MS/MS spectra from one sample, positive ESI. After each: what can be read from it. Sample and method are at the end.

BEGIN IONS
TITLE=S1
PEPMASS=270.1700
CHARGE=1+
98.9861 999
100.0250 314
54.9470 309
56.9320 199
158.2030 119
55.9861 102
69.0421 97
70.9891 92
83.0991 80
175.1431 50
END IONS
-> Best ion formula, uncertain: C14H24NO4+. This ion alone may not settle the call. Much of the strong signal is not assigned to this ion. It comes off at 59.0 min.

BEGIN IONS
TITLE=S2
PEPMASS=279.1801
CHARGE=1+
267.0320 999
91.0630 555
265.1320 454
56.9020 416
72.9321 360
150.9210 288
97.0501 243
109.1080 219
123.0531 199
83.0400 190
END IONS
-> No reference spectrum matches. Formula: undetermined. It comes off at 59.0 min.

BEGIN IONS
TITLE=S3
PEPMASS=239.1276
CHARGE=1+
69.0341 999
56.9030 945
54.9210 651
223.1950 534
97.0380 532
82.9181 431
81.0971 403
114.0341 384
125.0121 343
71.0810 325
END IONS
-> Best ion formula, uncertain: C13H19O4+. Much of the strong signal is not assigned to this ion. It comes off at 59.0 min.

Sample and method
Species: Homo sapiens
Acquired on: Orbitrap Eclipse
Study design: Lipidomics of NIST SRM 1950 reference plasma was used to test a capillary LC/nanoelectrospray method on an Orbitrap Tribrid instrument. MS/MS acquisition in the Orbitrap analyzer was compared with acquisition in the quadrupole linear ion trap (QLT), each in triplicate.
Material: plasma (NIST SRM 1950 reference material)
Method: MS/MS in quadrupole linear ion trap
Dataset: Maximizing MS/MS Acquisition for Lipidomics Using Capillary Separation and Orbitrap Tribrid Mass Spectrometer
